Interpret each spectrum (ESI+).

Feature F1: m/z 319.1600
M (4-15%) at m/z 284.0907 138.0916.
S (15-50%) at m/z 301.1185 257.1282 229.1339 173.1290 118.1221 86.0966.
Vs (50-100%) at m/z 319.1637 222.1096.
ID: Ranked ion formulas (unconfirmed): C18H21F2N2O+ (score 0.88, explains 56%). The first would be C18H20F2N2O as [M+H]+. If C18H21F2N2O+: assigned ions: 229.1339 C14H17N2O+, 222.1096 C13H14F2N+, 138.0916 C8H12NO+, 118.1221 C6H16NO+, 86.0966 C5H12N+. Eluted at 3.1 min.

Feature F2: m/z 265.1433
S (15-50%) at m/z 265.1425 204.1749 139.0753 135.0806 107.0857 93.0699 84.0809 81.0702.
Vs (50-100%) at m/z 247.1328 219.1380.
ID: Neutral losses: H2O to 247.1328, CH2O2 to 219.1380. Small ions: 135.0806 C9H11O+, 107.0857 C8H11+, 93.0699 C7H9+, 84.0809 C5H10N+, 81.0702 C6H9+. Commonly read as 84.0809 (lysine or pipecolate immonium), though other structures fit. Eluted at 3.3 min.

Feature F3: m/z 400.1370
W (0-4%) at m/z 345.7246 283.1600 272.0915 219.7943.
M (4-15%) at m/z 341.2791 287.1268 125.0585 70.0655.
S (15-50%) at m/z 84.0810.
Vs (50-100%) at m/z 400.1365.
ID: Small ions: 84.0810 C5H10N+, 70.0655 C4H8N+. Commonly read as 84.0810 (lysine or pipecolate immonium), 70.0655 (proline immonium), though other structures fit. Eluted at 3.1 min.

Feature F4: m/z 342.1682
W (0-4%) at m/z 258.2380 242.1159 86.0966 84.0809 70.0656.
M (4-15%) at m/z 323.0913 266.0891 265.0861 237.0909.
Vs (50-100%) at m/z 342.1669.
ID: Best ion formula, uncertain: C18H25NNaO4+. A better scan would help confirm this. Eluted at 3.1 min.

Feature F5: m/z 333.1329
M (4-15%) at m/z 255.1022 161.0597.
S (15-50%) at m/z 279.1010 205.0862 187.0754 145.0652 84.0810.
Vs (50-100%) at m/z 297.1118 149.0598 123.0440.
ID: Neutral losses: 2 H2O to 297.1118, 3 H2O to 279.1010, C6H10O4 to 187.0754. Small ions: 123.0440 C7H7O2+, 84.0810 C5H10N+. Commonly read as 84.0810 (lysine or pipecolate immonium), though other structures fit. Eluted at 2.7 min.

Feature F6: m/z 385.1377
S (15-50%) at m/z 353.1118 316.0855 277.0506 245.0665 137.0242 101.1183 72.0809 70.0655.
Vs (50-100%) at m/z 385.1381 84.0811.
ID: Neutral losses: CH4O to 353.1118. Small ions: 84.0811 C5H10N+, 72.0809 C4H10N+, 70.0655 C4H8N+. Commonly read as 84.0811 (lysine or pipecolate immonium), 70.0655 (proline immonium), though other structures fit. Eluted at 2.8 min.

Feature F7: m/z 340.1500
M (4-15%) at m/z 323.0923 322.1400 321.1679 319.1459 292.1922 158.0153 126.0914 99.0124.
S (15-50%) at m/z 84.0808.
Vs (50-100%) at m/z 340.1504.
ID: Best ion formula, uncertain: C18H23NNaO4+. A better scan would help confirm this. (p = 0.82). Eluted at 3.2 min.
Peaks: 84.0808 C5H10N+; 126.0914 C7H12NO+; 322.1400 C18H21NNaO3+ (loss of H2O); 340.1504 C18H23NNaO4+ precursor

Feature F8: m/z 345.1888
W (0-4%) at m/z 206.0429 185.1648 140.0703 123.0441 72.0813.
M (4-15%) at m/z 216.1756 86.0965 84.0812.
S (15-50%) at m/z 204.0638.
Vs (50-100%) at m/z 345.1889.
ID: Small ions: 123.0441 C7H7O2+, 86.0965 C5H12N+, 84.0812 C5H10N+, 72.0813 C4H10N+. Commonly read as 86.0965 (leucine or isoleucine immonium), 84.0812 (lysine or pipecolate immonium), though other structures fit. Eluted at 2.9 min.

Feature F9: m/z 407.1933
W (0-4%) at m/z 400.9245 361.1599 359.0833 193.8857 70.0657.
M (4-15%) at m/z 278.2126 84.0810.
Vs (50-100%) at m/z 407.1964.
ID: The ion is C22H28N2NaO4+. Another ion of the same compound would help confirm this. Eluted at 3.3 min.

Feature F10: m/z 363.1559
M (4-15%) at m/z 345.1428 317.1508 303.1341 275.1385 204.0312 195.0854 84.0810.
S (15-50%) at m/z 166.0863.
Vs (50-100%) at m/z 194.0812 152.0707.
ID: Best ion formula, uncertain: C18H23N2O6+. (p = 0.50). Eluted at 2.9 min.
Peaks: 84.0810 C5H10N+; 152.0707 C8H10NO2+; 166.0863 C9H12NO2+; 194.0812 C10H12NO3+; 275.1385 C15H19N2O3+ (loss of C3H4O3); 303.1341 C16H19N2O4+ (loss of C2H4O2); 317.1508 C17H21N2O4+ (loss of CH2O2)

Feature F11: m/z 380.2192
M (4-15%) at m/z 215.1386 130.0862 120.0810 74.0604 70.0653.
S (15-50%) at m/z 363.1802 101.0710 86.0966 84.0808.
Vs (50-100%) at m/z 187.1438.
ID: Tentatively Thr-Ile-Phe, CCC(C)C(NC(=O)C(N)C(C)O)C(=O)NC(Cc1ccccc1)C(=O)O or a related isomer (C19H29N3O5, [M+H]+). (p = 0.52). Eluted at 2.9 min.
Peaks: 70.0653 C4H8N+; 74.0604 C3H8NO+; 84.0808 C5H10N+; 86.0966 C5H12N+; 101.0710 C4H9N2O+; 120.0810 C8H10N+; 130.0862 C6H12NO2+; 187.1438 C9H19N2O2+; 215.1386 C10H19N2O3+
Ranked candidates for C19H29N3O5 [M+H]+: Thr-Ile-Phe, CCC(C)C(NC(=O)C(N)C(C)O)C(=O)NC(Cc1ccccc1)C(=O)O, p=0.44; Thr-Leu-Phe, CC(C)CC(NC(=O)C(N)C(C)O)C(=O)NC(Cc1ccccc1)C(=O)O, p=0.07; other, p=0.49

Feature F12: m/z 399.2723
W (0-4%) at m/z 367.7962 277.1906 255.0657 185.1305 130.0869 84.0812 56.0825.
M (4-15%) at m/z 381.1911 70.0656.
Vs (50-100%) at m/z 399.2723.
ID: Small ions: 130.0869 C6H12NO2+, 84.0812 C5H10N+, 70.0656 C4H8N+. Commonly read as 84.0812 (lysine or pipecolate immonium), 70.0656 (proline immonium), though other structures fit. Eluted at 3.1 min.

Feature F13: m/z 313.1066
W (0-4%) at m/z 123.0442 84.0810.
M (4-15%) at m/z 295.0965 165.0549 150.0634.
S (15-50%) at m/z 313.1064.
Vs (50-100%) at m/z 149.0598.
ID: C18H17O5+; most likely C18H16O5 as [M+H]+. No structure assigned. (p = 0.72). Eluted at 3.0 min.
Peaks: 149.0598 C9H9O2+; 165.0549 C9H9O3+; 295.0965 C18H15O4+ (loss of H2O); 313.1064 C18H17O5+ precursor

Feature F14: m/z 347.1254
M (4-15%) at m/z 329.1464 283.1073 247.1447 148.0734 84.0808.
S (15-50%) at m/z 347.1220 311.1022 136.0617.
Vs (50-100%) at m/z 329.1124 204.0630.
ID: Best ion formula, uncertain: C17H19N2O6+. (p = 0.60). Eluted at 3.1 min.
Peaks: 84.0808 C5H10N+; 247.1447 C14H19N2O2+ (loss of C3O4); 283.1073 C16H15N2O3+ (loss of CH2O2 + H2O); 311.1022 C17H15N2O4+ (loss of 2 H2O); 329.1124 C17H17N2O5+ (loss of H2O); 347.1220 C17H19N2O6+ precursor

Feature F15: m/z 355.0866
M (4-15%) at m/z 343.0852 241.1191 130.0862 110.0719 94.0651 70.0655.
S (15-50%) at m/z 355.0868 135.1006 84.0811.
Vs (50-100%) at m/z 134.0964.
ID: Small ions: 134.0964 C9H12N+, 130.0862 C6H12NO2+, 94.0651 C6H8N+, 84.0811 C5H10N+, 70.0655 C4H8N+. Commonly read as 84.0811 (lysine or pipecolate immonium), though other structures fit. Ranked ion formulas (unconfirmed): C17H15N4O3S+ (score 0.12, explains 93%). Eluted at 3.3 min.

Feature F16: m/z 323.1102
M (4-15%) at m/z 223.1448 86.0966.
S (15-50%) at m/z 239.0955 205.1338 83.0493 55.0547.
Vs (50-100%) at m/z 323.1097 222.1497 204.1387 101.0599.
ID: Small ions: 101.0599 C5H9O2+, 86.0966 C5H12N+, 83.0493 C5H7O+, 55.0547 C4H7+. Eluted at 2.8 min.

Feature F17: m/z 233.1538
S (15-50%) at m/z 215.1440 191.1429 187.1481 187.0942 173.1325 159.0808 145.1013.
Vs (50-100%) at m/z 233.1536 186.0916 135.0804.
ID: Neutral losses: H2O to 215.1440, C2H2O to 191.1429, CH2O2 to 187.1481, C2H4O2 to 173.1325. Small ions: 173.1325 C13H17+, 145.1013 C11H13+, 135.0804 C9H11O+. Eluted at 3.0 min.

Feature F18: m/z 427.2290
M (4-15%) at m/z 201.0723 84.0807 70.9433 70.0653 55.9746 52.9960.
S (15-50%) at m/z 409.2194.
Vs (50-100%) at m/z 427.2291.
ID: Neutral losses: H2O to 409.2194. Small ions: 84.0807 C5H10N+, 70.0653 C4H8N+. Commonly read as 84.0807 (lysine or pipecolate immonium), 70.0653 (proline immonium), though other structures fit. Ranked ion formulas (unconfirmed): C17H35N2O10+ (score 0.45, explains 68%). Eluted at 3.3 min.

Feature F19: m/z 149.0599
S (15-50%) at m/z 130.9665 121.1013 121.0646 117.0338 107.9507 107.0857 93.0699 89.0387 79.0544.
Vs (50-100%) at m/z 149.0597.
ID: Best ion formula, uncertain: C9H9O2+. (p = 0.88). Eluted at 2.9 min.
Peaks: 79.0544 C6H7+ (loss of C3H2O2); 89.0387 C7H5+ (loss of C2H4O2); 93.0699 C7H9+ (loss of C2O2); 117.0338 C8H5O+ (loss of CH4O); 121.0646 C8H9O+ (loss of CO); 149.0597 C9H9O2+ precursor

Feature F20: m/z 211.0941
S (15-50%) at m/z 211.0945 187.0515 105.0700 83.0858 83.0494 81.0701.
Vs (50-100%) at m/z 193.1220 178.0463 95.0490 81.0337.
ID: Best ion formula, uncertain: C9H16NaO4+. (p = 0.76). Eluted at 3.3 min.
Peaks: 81.0337 C5H5O+; 81.0701 C6H9+; 83.0494 C5H7O+; 83.0858 C6H11+; 95.0490 C6H7O+; 105.0700 C8H9+; 211.0945 C9H16NaO4+ precursor
Ranked candidates for C9H16O4 [M+Na]+: Azelaic acid, O=C(O)CCCCCCCC(=O)O, p=0.27; Suberic acid monomethyl ester, COC(=O)CCCCCCC(=O)O, p=0.04; other, p=0.69

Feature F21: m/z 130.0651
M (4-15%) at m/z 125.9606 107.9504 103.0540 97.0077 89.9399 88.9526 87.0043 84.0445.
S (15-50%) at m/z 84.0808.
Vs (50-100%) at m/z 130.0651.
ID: The ion is C9H8N+. A better scan would help confirm this. Eluted at 3.2 min.

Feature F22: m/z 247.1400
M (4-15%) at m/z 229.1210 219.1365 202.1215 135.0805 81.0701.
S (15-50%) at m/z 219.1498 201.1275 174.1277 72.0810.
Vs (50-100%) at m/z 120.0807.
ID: Best ion formula, uncertain: C9H19N4O4+. This spectrum alone may not be enough to confirm it. (p = 0.63). Eluted at 3.3 min.
Peaks: 72.0810 C4H10N+; 81.0701 C6H9+; 120.0807 C8H10N+
Ranked candidates for C9H18N4O4 [M+H]+: CC(O)C(=O)NC(CCCNC(=N)N)C(=O)O (in silico), p=0.10; other, p=0.90

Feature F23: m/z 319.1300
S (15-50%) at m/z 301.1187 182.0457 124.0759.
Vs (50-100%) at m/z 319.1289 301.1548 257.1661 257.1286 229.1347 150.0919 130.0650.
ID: Neutral losses: H2O to 301.1187. Small ions: 150.0919 C9H12NO+, 130.0650 C9H8N+, 124.0759 C7H10NO+. Commonly read as 130.0650 (indole methylene), though other structures fit. Eluted at 3.1 min.

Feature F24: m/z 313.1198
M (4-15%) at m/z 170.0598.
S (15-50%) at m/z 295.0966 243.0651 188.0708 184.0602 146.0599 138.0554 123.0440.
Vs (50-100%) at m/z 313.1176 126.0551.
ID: C17H17N2O4+; most likely C17H16N2O4 as [M+H]+. No structure assigned. (p = 0.73). Eluted at 2.8 min.
Peaks: 123.0440 C7H7O2+; 126.0551 C6H8NO2+; 138.0554 C7H8NO2+; 146.0599 C9H8NO+; 170.0598 C11H8NO+; 184.0602 C8H10NO4+; 188.0708 C11H10NO2+; 243.0651 C14H11O4+ (loss of C3H6N2); 313.1176 C17H17N2O4+ precursor
Ranked candidates for C17H16N2O4 [M+H]+: Calipyridone C, Cc1cc(O)cc(=O)n1C(Cc1c[nH]c2ccccc12)C(=O)O, p=0.18; 2-(2,6-dihydroxyanilino)-3-(1H-indol-3-yl)propanoic acid, O=C(O)C(Cc1c[nH]c2ccccc12)Nc1c(O)cccc1O, p=0.06; Cc1ccc(C(=O)NC(Cc2c[nH]c3ccccc23)C(=O)O)o1, p=0.05; other, p=0.71

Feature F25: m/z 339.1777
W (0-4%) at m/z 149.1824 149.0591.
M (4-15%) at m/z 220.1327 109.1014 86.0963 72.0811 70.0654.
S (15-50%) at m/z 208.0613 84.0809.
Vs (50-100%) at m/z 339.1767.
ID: Small ions: 109.1014 C8H13+, 86.0963 C5H12N+, 84.0809 C5H10N+, 72.0811 C4H10N+, 70.0654 C4H8N+. Commonly read as 86.0963 (leucine or isoleucine immonium), 84.0809 (lysine or pipecolate immonium), 70.0654 (proline immonium), though other structures fit. Eluted at 3.0 min.

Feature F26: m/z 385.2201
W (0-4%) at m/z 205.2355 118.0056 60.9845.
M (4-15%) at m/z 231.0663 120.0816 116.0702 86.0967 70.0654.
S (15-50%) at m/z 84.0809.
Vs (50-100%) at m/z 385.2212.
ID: Small ions: 116.0702 C5H10NO2+, 86.0967 C5H12N+, 84.0809 C5H10N+, 70.0654 C4H8N+. Commonly read as 86.0967 (leucine or isoleucine immonium), 84.0809 (lysine or pipecolate immonium), 70.0654 (proline immonium), though other structures fit. Eluted at 2.8 min.

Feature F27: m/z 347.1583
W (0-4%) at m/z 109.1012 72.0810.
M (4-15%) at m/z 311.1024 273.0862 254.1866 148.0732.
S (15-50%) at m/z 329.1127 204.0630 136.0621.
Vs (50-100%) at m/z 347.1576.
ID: Small ions: 109.1012 C8H13+, 72.0810 C4H10N+. Eluted at 3.1 min.

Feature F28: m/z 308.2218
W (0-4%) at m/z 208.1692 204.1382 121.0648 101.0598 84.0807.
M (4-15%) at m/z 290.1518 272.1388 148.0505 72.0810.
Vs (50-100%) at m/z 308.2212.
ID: The ion is C18H30NO3+. A better scan would help confirm this. (p = 0.97). Eluted at 2.8 min.
Peaks: 72.0810 C4H10N+; 84.0807 C5H10N+; 101.0598 C5H9O2+; 121.0648 C8H9O+; 204.1382 C13H18NO+; 208.1692 C13H22NO+; 308.2212 C18H30NO3+ precursor
Ranked candidates for C18H31NO4 [M+H-H2O]+: Bisoprolol, CC(C)NCC(O)COc1ccc(COCCOC(C)C)cc1, p=0.21; other, p=0.79

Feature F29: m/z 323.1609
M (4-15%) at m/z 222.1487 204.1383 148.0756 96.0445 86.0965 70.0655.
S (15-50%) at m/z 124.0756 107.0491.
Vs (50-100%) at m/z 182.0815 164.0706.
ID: Small ions: 124.0756 C7H10NO+, 107.0491 C7H7O+, 96.0445 C5H6NO+, 86.0965 C5H12N+, 70.0655 C4H8N+. Ranked ion formulas (unconfirmed): C16H23N2O5+ (score 0.14, explains 90%). Eluted at 2.9 min.

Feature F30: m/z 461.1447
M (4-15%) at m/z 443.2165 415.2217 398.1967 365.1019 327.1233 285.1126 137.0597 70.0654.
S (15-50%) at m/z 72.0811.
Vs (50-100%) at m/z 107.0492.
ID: Small ions: 107.0492 C7H7O+, 72.0811 C4H10N+, 70.0654 C4H8N+. Ranked ion formulas (unconfirmed): C24H21N4O6+ (score 0.11, explains 83%). Eluted at 2.8 min.

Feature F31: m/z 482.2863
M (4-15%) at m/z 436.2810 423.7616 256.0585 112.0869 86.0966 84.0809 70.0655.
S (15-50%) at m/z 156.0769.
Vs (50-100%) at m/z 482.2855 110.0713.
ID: C24H40N3O7+; most likely C24H39N3O7 as [M+H]+. No structure assigned. A better scan would help confirm this. (p = 0.74). Eluted at 3.2 min.
Peaks: 70.0655 C4H8N+; 84.0809 C5H10N+; 86.0966 C5H12N+; 110.0713 C5H8N3+; 112.0869 C5H10N3+; 156.0769 C6H10N3O2+; 256.0585 C11H12O7+•; 436.2810 C23H38N3O5+ (loss of CH2O2); 482.2855 C24H40N3O7+ precursor

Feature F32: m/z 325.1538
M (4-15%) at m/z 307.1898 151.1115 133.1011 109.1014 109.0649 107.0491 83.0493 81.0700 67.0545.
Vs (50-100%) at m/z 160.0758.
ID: Small ions: 133.1011 C10H13+, 109.1014 C8H13+, 109.0649 C7H9O+, 107.0491 C7H7O+, 83.0493 C5H7O+, 81.0700 C6H9+, 67.0545 C5H7+. Ranked ion formulas (unconfirmed): C19H21N2O3+ (score 0.48, explains 89%). Eluted at 3.3 min.

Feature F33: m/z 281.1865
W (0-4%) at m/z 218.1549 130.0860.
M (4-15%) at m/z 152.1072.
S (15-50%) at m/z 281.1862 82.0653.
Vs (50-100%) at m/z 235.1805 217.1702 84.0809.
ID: Best ion formula, uncertain: C15H25N2O3+. (p = 0.62). Eluted at 3.0 min.
Peaks: 82.0653 C5H8N+; 84.0809 C5H10N+; 152.1072 C9H14NO+; 217.1702 C14H21N2+ (loss of CH2O2 + H2O); 235.1805 C14H23N2O+ (loss of CH2O2); 281.1862 C15H25N2O3+ precursor

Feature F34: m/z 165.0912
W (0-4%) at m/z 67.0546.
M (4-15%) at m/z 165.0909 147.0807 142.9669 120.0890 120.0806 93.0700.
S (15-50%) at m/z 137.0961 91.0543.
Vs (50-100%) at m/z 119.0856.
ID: C10H13O2+; most likely C10H12O2 as [M+H]+. No structure assigned. (p = 0.86). Eluted at 2.7 min.
Peaks: 91.0543 C7H7+ (loss of C3H6O2); 93.0700 C7H9+ (loss of C3H4O2); 119.0856 C9H11+ (loss of CH2O2); 137.0961 C9H13O+ (loss of CO); 147.0807 C10H11O+ (loss of H2O); 165.0909 C10H13O2+ precursor

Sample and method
Sample origin: Mus musculus
Acquired on: Q Exactive
Study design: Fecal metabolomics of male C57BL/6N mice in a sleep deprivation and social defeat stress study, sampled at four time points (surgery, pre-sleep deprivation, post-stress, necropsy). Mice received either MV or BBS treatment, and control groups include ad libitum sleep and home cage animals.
Run details: strain: C57BL/6N; extract: methanol-water (1:1); time: pre sleep deprivation; treatment: BBS (control); latitude and longitude as deposited: 42.06 N, 87.67 W; method: C18 reverse phase, positive mode, Q Exactive; sleep: ad libitum; material: stool
Dataset: ONR Primary - Stool
